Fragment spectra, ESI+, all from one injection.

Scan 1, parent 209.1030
strong (>30%): 141.054 163.098 [C8H11N4+ (CH2O2 lost)] 169.049
medium (5-30%): 59.061 [C2H7N2+] 81.070 [C6H9+] 95.085 [C7H11+] 97.076 [C5H9N2+] 110.071 [C5H8N3+ (C4H5NO2 lost)] 122.071 [C6H8N3+ (C3H5NO2 lost)] 123.079 124.087 [C6H10N3+ (C3H3NO2 lost)] 125.082 [C5H9N4+ (C4H4O2 lost)] 150.102 [C8H12N3+ (CHNO2 lost)] 164.082 [C8H10N3O+ (CH3NO lost)] 166.109 173.132 191.128 209.104 [precursor]
ID: Tentative composition C9H13N4O2+. A better scan would help confirm this. Retention time: 11.9 min.

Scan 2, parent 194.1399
strong (>30%): 83.060 [C4H7N2+] 89.060 110.071 [C5H8N3+ (C4H8N2 lost)] 111.091 [C6H11N2+ (C3H5N3 lost)] 112.087 [C5H10N3+ (C4H6N2 lost)] 125.060 136.087 [C7H10N3+ (C2H6N2 lost)] 151.097 [C7H11N4+ (C2H5N lost)] 152.118 [C8H14N3+ (CH2N2 lost)] 153.054 153.113 [C7H13N4+ (C2H3N lost)] 177.113 194.140 [precursor]
medium (5-30%): 59.061 [C2H7N2+] 85.076 [C4H9N2+] 109.076 [C6H9N2+ (C3H7N3 lost)] 111.044 150.102 [C8H12N3+ (CH4N2 lost)]
ID: Tentative composition C9H16N5+. Retention time: 11.9 min.

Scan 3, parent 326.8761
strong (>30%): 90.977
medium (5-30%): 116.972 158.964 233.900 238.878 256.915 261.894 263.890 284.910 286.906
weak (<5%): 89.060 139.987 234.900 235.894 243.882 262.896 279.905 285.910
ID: Likely inorganic or metal-containing ion. Retention time: 12.0 min.

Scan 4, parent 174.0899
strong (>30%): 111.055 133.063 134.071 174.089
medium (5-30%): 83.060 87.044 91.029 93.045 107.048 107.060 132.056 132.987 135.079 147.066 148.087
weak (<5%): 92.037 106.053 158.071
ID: Fragments with one fitting formula: 147.066 C7H7N4+, 134.071 C7H8N3+, 132.056 C7H6N3+, 107.060 C6H7N2+. No confident formula. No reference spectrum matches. Retention time: 11.9 min.

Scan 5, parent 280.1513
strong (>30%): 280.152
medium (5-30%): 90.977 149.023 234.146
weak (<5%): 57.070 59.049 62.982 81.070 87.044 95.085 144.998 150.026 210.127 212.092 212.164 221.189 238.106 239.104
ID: Mass differences fit CH2O2 to 234.146. Fragments with one fitting formula: 95.085 C7H11+, 87.044 C4H7O2+, 81.070 C6H9+, 59.049 C3H7O+, 57.070 C4H9+. No confident formula. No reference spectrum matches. Retention time: 12.0 min.

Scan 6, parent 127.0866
strong (>30%): 59.061 [C2H7N2+ (C4H4O lost)] 85.076 [C4H9N2+ (C2H2O lost)] 127.087 [precursor]
medium (5-30%): 58.065 [C3H8N+ (C3H3NO lost)] 60.045 [C2H6NO+ (C4H5N lost)] 68.050 [C4H6N+ (C2H5NO lost)] 69.034 [C4H5O+ (C2H6N2 lost)] 70.065 [C4H8N+ (C2H3NO lost)] 84.081 [C5H10N+ (HNCO lost)] 85.040 [C3H5N2O+ (C3H6 lost)] 86.060 [C4H8NO+ (C2H3N lost)] 86.096 99.092 [C5H11N2+ (CO lost)] 109.076 [C6H9N2+ (H2O lost)] 110.060 [C6H8NO+ (NH3 lost)] 111.092
weak (<5%): 86.035 87.068
ID: Ion C6H11N2O+, likely [M+H]+ of C6H10N2O; structure open. Retention time: 12.1 min.
Chance of each structure for C6H10N2O [M+H]+: 2,4-dimethyl-4,5-dihydro-1H-pyrimidin-6-one, CC1=NC(C)CC(=O)N1 (0.45) | 2-methyl-1,4,5,6-tetrahydro-1,3-diazepin-7-one, CC1=NCCCC(=O)N1 (0.06) | something else (0.49)

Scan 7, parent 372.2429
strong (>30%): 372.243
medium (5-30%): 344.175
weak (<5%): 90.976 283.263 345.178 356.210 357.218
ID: Tentative composition C25H30N3+. A better scan would help confirm this. Retention time: 12.1 min.

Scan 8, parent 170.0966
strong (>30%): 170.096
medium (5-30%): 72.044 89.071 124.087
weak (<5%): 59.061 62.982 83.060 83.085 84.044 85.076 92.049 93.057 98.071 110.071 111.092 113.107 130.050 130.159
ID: Tentative composition C12H12N+. Retention time: 12.0 min.

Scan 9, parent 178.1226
strong (>30%): 119.049 [C8H7O+ (C3H9N lost)] 178.122 [precursor]
medium (5-30%): 58.065 [C3H8N+] 91.054 [C7H7+ (C4H9NO lost)] 155.974
weak (<5%): 59.073 88.021 120.052 121.101 136.087 137.071 137.082 137.107 138.102 150.102 160.075 161.071 161.107
ID: Ion C11H16NO+, likely [M]+ of C11H16NO; structure open. Retention time: 12.1 min.
Chance of each structure for C11H16NO [M]+: trimethyl(phenacyl)azanium, C[N+](C)(C)CC(=O)c1ccccc1 (0.15) | (2-formylphenyl)methyl-trimethylazanium, C[N+](C)(C)Cc1ccccc1C=O (0.13) | (4-formylphenyl)methyl-trimethylazanium, C[N+](C)(C)Cc1ccc(C=O)cc1 (0.04) | something else (0.68)

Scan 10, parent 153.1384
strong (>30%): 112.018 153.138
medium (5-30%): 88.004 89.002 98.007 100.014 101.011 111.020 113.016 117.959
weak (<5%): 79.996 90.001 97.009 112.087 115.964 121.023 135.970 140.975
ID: The ion is C9H17N2+. A better scan would help confirm this. Some main peaks are unassigned, so the spectrum may be mixed. Retention time: 12.1 min.

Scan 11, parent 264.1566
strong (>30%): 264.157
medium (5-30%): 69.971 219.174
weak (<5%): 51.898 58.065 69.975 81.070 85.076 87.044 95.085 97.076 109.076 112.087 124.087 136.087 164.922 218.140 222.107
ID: Fragments with one fitting formula: 112.087 C5H10N3+, 97.076 C5H9N2+, 95.085 C7H11+, 87.044 C4H7O2+, 85.076 C4H9N2+, 81.070 C6H9+, 58.065 C3H8N+. No confident formula. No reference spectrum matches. Retention time: 12.0 min.

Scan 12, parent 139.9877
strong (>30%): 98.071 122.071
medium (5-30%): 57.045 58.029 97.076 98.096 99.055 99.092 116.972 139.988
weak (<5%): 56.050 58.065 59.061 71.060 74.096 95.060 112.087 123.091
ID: No confident formula. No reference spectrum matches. Retention time: 12.0 min.

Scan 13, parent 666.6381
strong (>30%): 311.294 [C20H39O2+]
medium (5-30%): 312.297 666.644 [precursor]
weak (<5%): 57.070
ID: Tentative composition C42H84NO4+. Retention time: 11.9 min.
Chance of each structure for C42H84NO4 [M]+: dimethylbis[2-(octadecanoyloxy)ethyl]azanium, CCCCCCCCCCCCCCCCCC(=O)OCC[N+](C)(C)CCOC(=O)CCCCCCCCCCCCCCCCC (0.30) | something else (0.70)

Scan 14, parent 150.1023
strong (>30%): 150.102 [precursor]
medium (5-30%): 87.004 109.076 [C6H9N2+ (C2H3N lost)] 110.020 110.084 111.079 133.076 [C8H9N2+ (NH3 lost)]
weak (<5%): 67.029 [C3H3N2+ (C5H9N lost)] 68.049 [C4H6N+ (C4H6N2 lost)] 77.999 83.060 [C4H7N2+ (C4H5N lost)] 105.033 110.060 110.071 [C5H8N3+ (C3H4 lost)] 113.964 123.091 [C7H11N2+ (HCN lost)] 131.974 134.071 [C7H8N3+ (CH4 lost)]
ID: Tentative composition C8H12N3+. Retention time: 12.1 min.

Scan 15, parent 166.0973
strong (>30%): 124.087 [C6H10N3+ (C2H2O lost)] 125.082 166.097 [precursor]
medium (5-30%): 83.060 [C4H7N2+ (C4H5NO lost)] 125.071 [C6H9N2O+ (C2H3N lost)] 148.087 [C8H10N3+ (H2O lost)] 149.071 [C8H9N2O+ (NH3 lost)] 149.082
weak (<5%): 59.061 [C2H7N2+] 83.024 84.044 [C4H6NO+ (C4H6N2 lost)] 85.040 107.060 109.076 122.071 123.091 124.051 142.967
ID: Ion C8H12N3O+, likely [M+H]+ of C8H11N3O; structure open. Retention time: 12.0 min.
Chance of each structure for C8H11N3O [M+H]+: N-(2,5-dimethylpyrimidin-4-yl)acetamide, CC(=O)Nc1nc(C)ncc1C (in silico) (0.09) | CC(=O)Nc1cnc(C)nc1C (in silico) (0.04) | CC(=O)Nc1nc(C)cnc1C (in silico) (0.04) | something else (0.83)

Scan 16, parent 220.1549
strong (>30%): 112.087 [C5H10N3+] 137.082 [C6H9N4+ (C5H9N lost)] 178.108 [C8H12N5+ (C3H6 lost)] 179.093 220.155 [precursor]
medium (5-30%): 59.061 [C2H7N2+] 70.065 [C4H8N+] 95.060 [C5H7N2+] 97.076 [C5H9N2+] 109.076 [C6H9N2+] 110.071 [C5H8N3+] 111.091 [C6H11N2+] 136.087 [C7H10N3+ (C4H8N2 lost)] 138.102 [C7H12N3+ (C4H6N2 lost)] 161.082 [C8H9N4+ (C3H9N lost)] 162.102 [C9H12N3+ (C2H6N2 lost)] 177.113 179.128 [C9H15N4+ (C2H3N lost)]
ID: Tentative composition C11H18N5+. Retention time: 11.8 min.

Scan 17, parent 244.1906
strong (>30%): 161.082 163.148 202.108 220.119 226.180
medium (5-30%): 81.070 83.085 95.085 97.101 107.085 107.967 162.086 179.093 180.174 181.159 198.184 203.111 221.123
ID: Ion C13H26NO3+, likely [M+H]+ of C13H25NO3; structure open. Retention time: 11.9 min.

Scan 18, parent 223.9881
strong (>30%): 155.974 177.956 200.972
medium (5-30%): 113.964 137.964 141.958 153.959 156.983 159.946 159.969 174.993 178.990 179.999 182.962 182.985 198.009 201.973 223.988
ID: Likely inorganic or metal-containing ion. Retention time: 12.1 min.

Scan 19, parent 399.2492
strong (>30%): 57.070 [C4H9+] 199.073 [C6H16O5P+] 372.207
medium (5-30%): 55.054 [C4H7+] 73.028 [C3H5O2+] 83.085 [C6H11+] 89.060 [C4H9O2+] 101.096 [C6H13O+] 133.085 [C6H13O3+] 143.010 [C2H8O5P+] 299.162 [C12H28O6P+] 309.277 311.293
weak (<5%): 59.050 [C3H7O+] 71.086 [C5H11+] 85.101 142.123 372.162
ID: [M+H]+ of C18H39O7P: Tri(butoxyethyl)phosphate, CCCCOCCOP(=O)(OCCOCCCC)OCCOCCCC. Retention time: 11.9 min.
Chance of each structure for C18H39O7P [M+H]+: Tri(butoxyethyl)phosphate, CCCCOCCOP(=O)(OCCOCCCC)OCCOCCCC (0.93) | something else (0.07)

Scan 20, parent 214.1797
strong (>30%): 81.070 [C6H9+] 95.085 [C7H11+] 132.055 161.132 [C12H17+ (2 H2O + NH3 lost)] 173.082 174.089
medium (5-30%): 67.054 [C5H7+] 69.070 [C5H9+] 83.085 [C6H11+] 85.065 [C5H9O+] 88.076 109.101 [C8H13+] 133.101 [C10H13+ (C2H11NO2 lost)] 137.132 [C10H17+ (C2H7NO2 lost)] 174.076 179.143 [C12H19O+ (H2O + NH3 lost)] 197.153 [C12H21O2+ (NH3 lost)] 214.179 [precursor]
ID: Ion C12H24NO2+, likely [M+NH4]+ of C12H20O2; structure open. Retention time: 11.9 min.

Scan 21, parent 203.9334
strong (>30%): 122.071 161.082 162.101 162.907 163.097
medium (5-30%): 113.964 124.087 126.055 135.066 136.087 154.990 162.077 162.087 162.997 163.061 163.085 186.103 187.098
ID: No confident formula. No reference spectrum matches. Retention time: 12.0 min.

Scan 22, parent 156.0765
strong (>30%): 98.047 110.071 [C5H8N3+ histidine immonium] 139.074 [C6H9N3O+•]
medium (5-30%): 69.045 [C3H5N2+ (C3H5NO2 lost)] 70.065 [C4H8N+ (C2H2N2O2 lost)] 72.081 [C4H10N+ (C2N2O2 lost)] 85.076 [C4H9N2+ (C2HNO2 lost)] 97.076 [C5H9N2+ (CHNO2 lost)] 98.096 109.076 111.091 112.087 [C5H10N3+ (CO2 lost)] 114.066 [C4H8N3O+ (C2H2O lost)] 114.091 114.102 115.050 [C4H7N2O2+ (C2H3N lost)] 138.102
weak (<5%): 97.065
ID: Likely histidine, NC(Cc1c[nH]cn1)C(=O)O (C6H9N3O2, [M+H]+). Retention time: 11.9 min.
Chance of each structure for C6H9N3O2 [M+H]+: histidine, NC(Cc1c[nH]cn1)C(=O)O (0.76) | something else (0.24)

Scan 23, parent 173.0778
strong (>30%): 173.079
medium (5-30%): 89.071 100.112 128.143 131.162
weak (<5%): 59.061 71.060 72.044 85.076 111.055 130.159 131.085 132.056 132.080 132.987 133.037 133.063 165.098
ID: Fragments with one fitting formula: 111.055 C5H7N2O+, 71.060 C3H7N2+. No confident formula. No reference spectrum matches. Retention time: 12.0 min.

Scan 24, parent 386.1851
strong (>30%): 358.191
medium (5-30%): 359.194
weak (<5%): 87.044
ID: Mass differences fit CO to 358.191. Ranked ion formulas (unconfirmed): C15H34NO6P2+ (71% of fragment height). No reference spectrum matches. Retention time: 12.0 min.

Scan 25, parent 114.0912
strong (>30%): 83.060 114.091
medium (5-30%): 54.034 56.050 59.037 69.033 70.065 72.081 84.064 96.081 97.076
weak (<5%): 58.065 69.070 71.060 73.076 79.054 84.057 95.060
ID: Ion C6H12NO+, likely [M+H]+ of C6H11NO; structure open. Retention time: 11.8 min.

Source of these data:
Source given for the study: built environment
Acquired on: Q Exactive
Surface location: floor_by_exit
Extract: 50% ethanol
Setting: office building
Method: C18 positive ESI Q Exactive Plus
Material: cloth surface swab
Project: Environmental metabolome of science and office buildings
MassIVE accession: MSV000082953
